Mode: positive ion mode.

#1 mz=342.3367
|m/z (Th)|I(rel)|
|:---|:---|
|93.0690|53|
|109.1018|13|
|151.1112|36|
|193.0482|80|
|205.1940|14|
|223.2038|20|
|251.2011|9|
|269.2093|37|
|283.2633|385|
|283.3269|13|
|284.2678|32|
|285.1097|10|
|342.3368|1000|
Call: Tentatively hexadecanoylcholine, CCCCCCCCCCCCCCCC(=O)OCC[N+](C)(C)C or a related isomer (C21H44NO2, [M]+). (p = 0.63). Eluted at 127 s.
Annotated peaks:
- 93.0690 C7H9+
- 151.1112 C10H15O+
- 283.2633 C18H35O2+ loss of C3H9N
- 342.3368 precursor
Structure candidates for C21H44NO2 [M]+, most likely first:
- 0.63 hexadecanoylcholine, CCCCCCCCCCCCCCCC(=O)OCC[N+](C)(C)C
- 0.37 something else

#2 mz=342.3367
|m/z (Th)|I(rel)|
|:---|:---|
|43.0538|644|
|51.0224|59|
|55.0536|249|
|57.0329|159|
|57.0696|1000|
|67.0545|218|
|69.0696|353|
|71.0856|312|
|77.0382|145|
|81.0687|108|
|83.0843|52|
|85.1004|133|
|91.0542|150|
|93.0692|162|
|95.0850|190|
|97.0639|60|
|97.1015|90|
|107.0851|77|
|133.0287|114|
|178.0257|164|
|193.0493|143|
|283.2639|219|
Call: Tentatively hexadecanoylcholine, CCCCCCCCCCCCCCCC(=O)OCC[N+](C)(C)C or a related isomer (C21H44NO2, [M]+). (p = 0.54). Eluted at 127 s.
Annotated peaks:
- 43.0538 C3H7+
- 51.0224 C4H3+
- 55.0536 C4H7+
- 57.0329 C3H5O+
- 57.0696 C4H9+
- 67.0545 C5H7+
- 69.0696 C5H9+
- 71.0856 C5H11+
- 77.0382 C6H5+
- 81.0687 C6H9+
- 83.0843 C6H11+
- 85.1004 C6H13+
- 91.0542 C7H7+
- 93.0692 C7H9+
- 95.0850 C7H11+
- 97.0639 C6H9O+
- 97.1015 C7H13+
- 107.0851 C8H11+
Structure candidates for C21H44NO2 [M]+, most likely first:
- 0.54 hexadecanoylcholine, CCCCCCCCCCCCCCCC(=O)OCC[N+](C)(C)C
- 0.46 something else

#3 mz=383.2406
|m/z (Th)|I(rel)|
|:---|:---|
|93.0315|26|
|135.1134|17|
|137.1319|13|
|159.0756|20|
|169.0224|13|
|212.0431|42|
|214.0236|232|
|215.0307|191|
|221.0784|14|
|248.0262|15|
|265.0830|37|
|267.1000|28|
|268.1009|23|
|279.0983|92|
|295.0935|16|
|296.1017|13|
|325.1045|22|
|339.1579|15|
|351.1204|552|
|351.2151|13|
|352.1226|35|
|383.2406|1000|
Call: The ion is C19H36NaO6+. Another ion of the same compound would help confirm this. Eluted at 128 s.

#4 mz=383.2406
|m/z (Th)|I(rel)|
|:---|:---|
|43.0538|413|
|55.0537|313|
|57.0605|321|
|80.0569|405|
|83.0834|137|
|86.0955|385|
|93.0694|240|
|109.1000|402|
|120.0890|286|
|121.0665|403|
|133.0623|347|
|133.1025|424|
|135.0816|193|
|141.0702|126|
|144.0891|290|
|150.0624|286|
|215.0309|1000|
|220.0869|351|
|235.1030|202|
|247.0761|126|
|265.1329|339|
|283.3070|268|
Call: By mass alone: 141.0702 C11H9+, 109.1000 C8H13+, 93.0694 C7H9+, 86.0955 C5H12N+, 55.0537 C4H7+, 43.0538 C3H7+. Often a marker: 86.0955 (leucine or isoleucine immonium); isomers are possible. Eluted at 128 s.

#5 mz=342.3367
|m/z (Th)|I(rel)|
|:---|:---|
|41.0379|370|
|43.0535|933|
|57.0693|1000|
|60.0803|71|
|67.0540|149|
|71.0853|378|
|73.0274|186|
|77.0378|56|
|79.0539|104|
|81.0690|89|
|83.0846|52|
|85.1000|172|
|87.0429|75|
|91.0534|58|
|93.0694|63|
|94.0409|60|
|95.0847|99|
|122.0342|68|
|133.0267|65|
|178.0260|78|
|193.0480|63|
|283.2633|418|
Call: Tentatively hexadecanoylcholine, CCCCCCCCCCCCCCCC(=O)OCC[N+](C)(C)C or a related isomer (C21H44NO2, [M]+). (p = 0.54). Eluted at 129 s.
Annotated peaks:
- 41.0379 C3H5+
- 43.0535 C3H7+
- 57.0693 C4H9+
- 60.0803 C3H10N+
- 67.0540 C5H7+
- 71.0853 C5H11+
- 73.0274 C3H5O2+
- 77.0378 C6H5+
- 79.0539 C6H7+
- 81.0690 C6H9+
- 83.0846 C6H11+
- 85.1000 C6H13+
- 87.0429 C4H7O2+
- 91.0534 C7H7+
- 93.0694 C7H9+
- 95.0847 C7H11+
- 283.2633 C18H35O2+ loss of C3H9N
Structure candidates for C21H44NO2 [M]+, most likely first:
- 0.54 hexadecanoylcholine, CCCCCCCCCCCCCCCC(=O)OCC[N+](C)(C)C
- 0.46 something else

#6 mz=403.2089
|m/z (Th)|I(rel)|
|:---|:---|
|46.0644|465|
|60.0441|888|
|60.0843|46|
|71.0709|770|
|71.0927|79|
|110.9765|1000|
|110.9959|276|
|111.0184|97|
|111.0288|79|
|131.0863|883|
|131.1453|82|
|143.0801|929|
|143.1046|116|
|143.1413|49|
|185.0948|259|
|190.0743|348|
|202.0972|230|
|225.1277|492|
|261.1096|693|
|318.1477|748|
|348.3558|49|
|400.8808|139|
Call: By mass alone: 143.0801 C6H11N2O2+, 111.0184 C4H3N2O2+, 60.0441 C2H6NO+, 46.0644 C2H8N+. Eluted at 130 s.

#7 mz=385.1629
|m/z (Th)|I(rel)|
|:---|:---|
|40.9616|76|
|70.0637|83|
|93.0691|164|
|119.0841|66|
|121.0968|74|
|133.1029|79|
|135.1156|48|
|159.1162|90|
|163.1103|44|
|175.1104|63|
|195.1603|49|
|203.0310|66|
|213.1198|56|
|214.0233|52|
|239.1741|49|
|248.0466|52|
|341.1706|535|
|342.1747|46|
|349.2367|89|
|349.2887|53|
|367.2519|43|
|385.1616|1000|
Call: Neutral losses: CO2 to 341.1706. By mass alone: 159.1162 C12H15+, 135.1156 C10H15+, 93.0691 C7H9+. Eluted at 130 s.

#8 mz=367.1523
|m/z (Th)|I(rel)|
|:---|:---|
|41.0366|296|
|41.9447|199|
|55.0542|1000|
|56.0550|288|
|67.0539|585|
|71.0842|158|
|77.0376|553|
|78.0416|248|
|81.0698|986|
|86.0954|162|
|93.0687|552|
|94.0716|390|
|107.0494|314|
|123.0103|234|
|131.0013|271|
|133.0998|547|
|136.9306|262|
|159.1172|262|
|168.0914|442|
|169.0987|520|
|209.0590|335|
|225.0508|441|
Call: By mass alone: 159.1172 C12H15+, 133.0998 C10H13+, 107.0494 C7H7O+, 93.0687 C7H9+, 86.0954 C5H12N+, 81.0698 C6H9+, 77.0376 C6H5+, 71.0842 C5H11+, 67.0539 C5H7+, 55.0542 C4H7+. Often a marker: 86.0954 (leucine or isoleucine immonium); isomers are possible. Eluted at 132 s.

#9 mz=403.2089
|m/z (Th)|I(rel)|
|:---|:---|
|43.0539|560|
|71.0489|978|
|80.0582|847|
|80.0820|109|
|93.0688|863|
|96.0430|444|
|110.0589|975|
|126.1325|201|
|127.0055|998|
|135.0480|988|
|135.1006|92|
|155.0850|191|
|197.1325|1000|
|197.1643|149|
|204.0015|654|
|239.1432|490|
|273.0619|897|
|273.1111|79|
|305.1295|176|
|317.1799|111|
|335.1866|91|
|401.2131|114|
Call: By mass alone: 155.0850 C12H11+, 135.1006 C6H15O3+, 93.0688 C7H9+, 43.0539 C3H7+. Eluted at 132 s.

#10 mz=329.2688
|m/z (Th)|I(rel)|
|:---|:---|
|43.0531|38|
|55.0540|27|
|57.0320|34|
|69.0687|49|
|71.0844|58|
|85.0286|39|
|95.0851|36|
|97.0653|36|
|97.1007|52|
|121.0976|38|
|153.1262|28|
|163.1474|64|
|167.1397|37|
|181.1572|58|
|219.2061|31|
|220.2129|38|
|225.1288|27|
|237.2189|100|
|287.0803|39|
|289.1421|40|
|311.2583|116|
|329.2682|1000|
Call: Tentatively the lipid MG 16:1 (C19H36O4, [M+H]+). (p = 0.54). Eluted at 134 s.
Annotated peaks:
- 43.0531 C3H7+
- 55.0540 C4H7+
- 69.0687 C5H9+
- 71.0844 C5H11+
- 85.0286 C4H5O2+
- 95.0851 C7H11+
- 97.0653 C6H9O+
- 97.1007 C7H13+
- 153.1262 C10H17O+
- 163.1474 C12H19+
- 181.1572 C12H21O+
- 237.2189 C16H29O+ loss of C3H8O3
- 311.2583 C19H35O3+ loss of H2O
- 329.2682 precursor

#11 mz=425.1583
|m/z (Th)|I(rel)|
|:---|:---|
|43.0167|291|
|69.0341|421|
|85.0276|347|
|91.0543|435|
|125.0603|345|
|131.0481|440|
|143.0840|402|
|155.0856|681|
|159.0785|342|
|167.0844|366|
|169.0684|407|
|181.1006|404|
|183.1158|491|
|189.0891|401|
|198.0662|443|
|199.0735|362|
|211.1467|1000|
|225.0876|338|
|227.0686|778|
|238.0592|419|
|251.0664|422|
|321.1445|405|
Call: Ion C22H26NaO7+, likely [M+Na]+ of C22H26O7; structure open. Another ion of the same compound would help confirm this. (p = 0.84). Eluted at 137 s.
Annotated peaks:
- 43.0167 C2H3O+
- 69.0341 C4H5O+
- 85.0276 C4H5O2+
- 91.0543 C7H7+
- 131.0481 C9H7O+
- 143.0840 C11H11+
- 155.0856 C12H11+
- 167.0844 C13H11+
- 181.1006 C14H13+
- 183.1158 C14H15+
- 189.0891 C12H13O2+
- 198.0662 C13H10O2+•
- 199.0735 C13H11O2+
- 211.1467 C16H19+
- 225.0876 C13H14NaO2+
- 227.0686 C14H11O3+
- 238.0592 C13H11NaO3+•
- 251.0664 C14H12NaO3+
- 321.1445 C19H22NaO3+

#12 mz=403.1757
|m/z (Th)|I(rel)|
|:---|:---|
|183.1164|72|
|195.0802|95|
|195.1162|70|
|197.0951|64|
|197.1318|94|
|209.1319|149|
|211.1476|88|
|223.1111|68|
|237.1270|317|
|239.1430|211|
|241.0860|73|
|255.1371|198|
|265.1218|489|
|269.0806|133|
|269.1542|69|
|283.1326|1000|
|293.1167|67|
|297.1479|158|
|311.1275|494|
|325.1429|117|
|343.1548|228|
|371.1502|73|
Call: Probably not a sample metabolite as such: calcium adduct ion, CaC15H36O7Cl+. (p = 0.69). Eluted at 137 s.

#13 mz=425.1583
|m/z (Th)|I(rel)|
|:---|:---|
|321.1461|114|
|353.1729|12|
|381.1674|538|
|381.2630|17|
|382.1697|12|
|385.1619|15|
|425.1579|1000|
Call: Ion formula probably C22H26NaO7+. A better scan would help confirm this. (p = 0.82). Eluted at 138 s.
Annotated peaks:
- 381.1674 C21H26NaO5+ loss of CO2
- 425.1579 precursor

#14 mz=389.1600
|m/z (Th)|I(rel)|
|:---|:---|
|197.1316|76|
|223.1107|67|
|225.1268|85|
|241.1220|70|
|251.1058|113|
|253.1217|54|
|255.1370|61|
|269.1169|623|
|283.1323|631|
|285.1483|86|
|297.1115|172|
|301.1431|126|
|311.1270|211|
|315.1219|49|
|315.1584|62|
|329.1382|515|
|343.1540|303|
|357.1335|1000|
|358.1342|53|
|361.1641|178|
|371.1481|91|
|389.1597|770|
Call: Probably not a sample metabolite as such: calcium adduct ion, CaC18H27N3O4+. (p = 0.80). Eluted at 139 s.

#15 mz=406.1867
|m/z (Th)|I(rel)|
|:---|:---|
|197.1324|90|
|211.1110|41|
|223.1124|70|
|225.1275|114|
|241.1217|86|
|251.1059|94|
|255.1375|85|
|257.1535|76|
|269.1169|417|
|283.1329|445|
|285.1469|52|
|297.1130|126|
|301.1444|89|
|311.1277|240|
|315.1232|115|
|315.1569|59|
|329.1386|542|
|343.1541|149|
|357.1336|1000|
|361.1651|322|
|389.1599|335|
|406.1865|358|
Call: Ion formula probably C21H28NO7+. (p = 0.63). Eluted at 140 s.
Annotated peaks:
- 197.1324 C15H17+
- 211.1110 C15H15O+
- 225.1275 C16H17O+
- 241.1217 C16H17O2+
- 255.1375 C17H19O2+
- 257.1535 C17H21O2+
- 269.1169 C17H17O3+
- 283.1329 C18H19O3+
- 285.1469 C18H21O3+
- 311.1277 C19H19O4+ loss of C2H9NO3
- 315.1569 C19H23O4+ loss of C2H5NO3
- 329.1386 C19H21O5+ loss of C2H7NO2
- 343.1541 C20H23O5+ loss of CH5NO2
- 357.1336 C20H21O6+ loss of CH7NO
- 361.1651 C20H25O6+ loss of CH3NO
- 389.1599 C21H25O7+ loss of NH3
- 406.1865 precursor
Structure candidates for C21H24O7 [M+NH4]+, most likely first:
- 0.29 Basiliolide B, C=CC1(C)CCC2C(C)(C(=O)OC)C3C=C4C=C(OC)OC(=O)C1C42OC3=O
- 0.13 COC(=O)C1C2C3(CCC(OC(C)=O)C2(C)C(=O)O3)C2=CCC3CC21CC3=O
- 0.58 something else

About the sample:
Organism or sample type: Thapsia garganica
Preparation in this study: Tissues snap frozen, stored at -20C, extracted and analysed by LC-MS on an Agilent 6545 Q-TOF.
Study: Thapsia Chemical Defense
